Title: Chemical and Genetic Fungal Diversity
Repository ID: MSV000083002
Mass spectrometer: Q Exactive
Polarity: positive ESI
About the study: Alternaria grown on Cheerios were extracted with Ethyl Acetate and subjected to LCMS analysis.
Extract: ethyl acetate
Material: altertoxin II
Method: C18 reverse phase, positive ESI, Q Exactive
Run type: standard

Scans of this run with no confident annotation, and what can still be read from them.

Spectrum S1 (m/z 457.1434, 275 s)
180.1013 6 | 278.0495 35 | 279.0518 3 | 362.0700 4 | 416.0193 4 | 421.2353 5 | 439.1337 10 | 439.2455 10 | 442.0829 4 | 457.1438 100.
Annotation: Mass differences fit H2O to 439.1337. Ranked ion formulas (unconfirmed): C19H25N2O11+ (score 0.56, explains 71%). If right, neutral C19H24N2O11, [M+H]+. If C19H25N2O11+: peaks explained: 439.1337 C19H23N2O10+, 362.0700 C13H16NO11+, 278.0495 C9H12NO9+, 180.1013 C10H14NO2+.

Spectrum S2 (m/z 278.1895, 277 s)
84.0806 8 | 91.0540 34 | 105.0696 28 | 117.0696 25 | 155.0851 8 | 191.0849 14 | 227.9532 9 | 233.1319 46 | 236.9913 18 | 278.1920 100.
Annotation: Mass differences fit C2H7N to 233.1319. Ranked ion formulas (unconfirmed): C20H24N+ (score 0.71, explains 61%). If right, neutral C20H23N, [M+H]+. If C20H24N+: fragments: 233.1319 C18H17+, 191.0849 C15H11+, 155.0851 C12H11+, 117.0696 C9H9+, 105.0696 C8H9+, 91.0540 C7H7+, 84.0806 C5H10N+.

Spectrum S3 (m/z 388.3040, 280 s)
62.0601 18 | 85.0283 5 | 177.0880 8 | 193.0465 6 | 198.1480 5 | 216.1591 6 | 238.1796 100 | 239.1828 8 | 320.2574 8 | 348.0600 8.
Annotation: By mass alone: 85.0283 C4H5O2+, 62.0601 C2H8NO+.

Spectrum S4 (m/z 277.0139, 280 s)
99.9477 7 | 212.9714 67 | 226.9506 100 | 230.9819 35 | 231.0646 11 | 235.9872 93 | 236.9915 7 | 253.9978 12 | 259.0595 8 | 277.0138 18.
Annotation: Likely inorganic or metal-containing ion. Estimated probability 0.80.

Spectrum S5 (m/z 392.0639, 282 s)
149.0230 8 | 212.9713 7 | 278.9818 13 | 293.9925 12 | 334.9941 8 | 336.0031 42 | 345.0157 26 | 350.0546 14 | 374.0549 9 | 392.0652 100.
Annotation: Mass differences fit C2H2O to 350.0546. Ranked ion formulas (unconfirmed): C14H20NO8P2+ (score 0.54, explains 93%). If right, neutral C14H19NO8P2, [M+H]+. If C14H20NO8P2+: fragments: 374.0549 C14H18NO7P2+, 350.0546 C12H18NO7P2+, 336.0031 C10H12NO8P2+, 293.9925 C8H10NO7P2+, 278.9818 C8H9O7P2+, 212.9713 C4H7O6P2+, 149.0230 C8H5O3+.

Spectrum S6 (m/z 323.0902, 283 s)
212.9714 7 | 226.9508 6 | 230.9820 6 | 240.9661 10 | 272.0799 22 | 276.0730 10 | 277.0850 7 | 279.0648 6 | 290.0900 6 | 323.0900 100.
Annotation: Mass differences fit CH2O2 to 277.0850.

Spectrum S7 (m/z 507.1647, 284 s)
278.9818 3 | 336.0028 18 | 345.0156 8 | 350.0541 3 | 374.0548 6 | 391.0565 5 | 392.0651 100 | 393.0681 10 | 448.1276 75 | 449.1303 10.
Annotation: Unknown.

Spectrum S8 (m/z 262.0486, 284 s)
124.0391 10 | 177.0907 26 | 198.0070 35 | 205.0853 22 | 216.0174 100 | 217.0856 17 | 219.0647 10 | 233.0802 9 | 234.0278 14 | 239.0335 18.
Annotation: Probably not a sample metabolite as such: calcium adduct ion, CaC7H15N4O2Cl+. Estimated probability 0.64.

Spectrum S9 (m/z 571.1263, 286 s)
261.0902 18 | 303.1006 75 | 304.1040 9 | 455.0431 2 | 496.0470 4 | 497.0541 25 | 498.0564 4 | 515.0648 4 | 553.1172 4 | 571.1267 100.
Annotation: Ranked ion formulas (unconfirmed): C29H23N4O7S+ (score 0.16, explains 96%).

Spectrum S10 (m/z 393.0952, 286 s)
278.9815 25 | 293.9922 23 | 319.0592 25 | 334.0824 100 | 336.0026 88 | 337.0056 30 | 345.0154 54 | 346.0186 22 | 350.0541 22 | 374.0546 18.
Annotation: Ion formula probably C22H17O7+. This scan alone may not settle the call.

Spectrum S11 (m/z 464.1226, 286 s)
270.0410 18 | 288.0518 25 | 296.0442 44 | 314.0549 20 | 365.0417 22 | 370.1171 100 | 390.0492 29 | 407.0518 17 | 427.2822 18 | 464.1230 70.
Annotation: Ranked ion formulas (unconfirmed): C18H28NO9P2+ (score 0.46, explains 88%).

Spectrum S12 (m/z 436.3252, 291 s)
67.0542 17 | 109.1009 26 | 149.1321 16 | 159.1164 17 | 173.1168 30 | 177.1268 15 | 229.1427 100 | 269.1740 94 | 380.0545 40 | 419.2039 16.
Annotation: C22H46NO7+; most likely C22H42O7 as [M+NH4]+. No structure assigned. Estimated probability 0.75.
Peak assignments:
  67.0542 = C5H7+
  109.1009 = C8H13+
  149.1321 = C11H17+
  159.1164 = C12H15+
  173.1168 = C9H17O3+
  177.1268 = C12H17O+
  229.1427 = C12H21O4+

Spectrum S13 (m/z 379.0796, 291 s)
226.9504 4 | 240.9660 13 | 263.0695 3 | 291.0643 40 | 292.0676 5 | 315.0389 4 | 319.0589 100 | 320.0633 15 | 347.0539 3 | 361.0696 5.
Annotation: C21H15O7+; most likely C21H14O7 as [M+H]+. No structure assigned. Estimated probability 0.85.
Peak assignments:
  291.0643 = C18H11O4+ (C3H4O3 lost)
  319.0589 = C19H11O5+ (C2H4O2 lost)
  361.0696 = C21H13O6+ (H2O lost)

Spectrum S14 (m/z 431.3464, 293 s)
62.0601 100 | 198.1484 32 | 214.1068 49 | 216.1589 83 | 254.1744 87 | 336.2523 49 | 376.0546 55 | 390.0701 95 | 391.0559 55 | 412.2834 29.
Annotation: By mass alone: 62.0601 C2H8NO+.

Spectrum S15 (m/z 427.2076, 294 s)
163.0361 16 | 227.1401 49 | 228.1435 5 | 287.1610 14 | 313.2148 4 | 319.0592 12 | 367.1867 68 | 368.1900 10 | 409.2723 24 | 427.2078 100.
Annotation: [M+Na]+ of C23H32O6; a weak lead is CC(=O)OC1CC(=O)C2(C)C3CC4=C(OC(C)CC4=O)OC3(C)CCC2C1(C)C or something close to it. Estimated probability 0.52.
Peak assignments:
  163.0361 = C7H8NaO3+
  227.1401 = C14H20NaO+
  287.1610 = C16H24NaO3+
  313.2148 = C21H29O2+
  367.1867 = C21H28NaO4+ (C2H4O2 lost)
  427.2078 = C23H32NaO6+ precursor
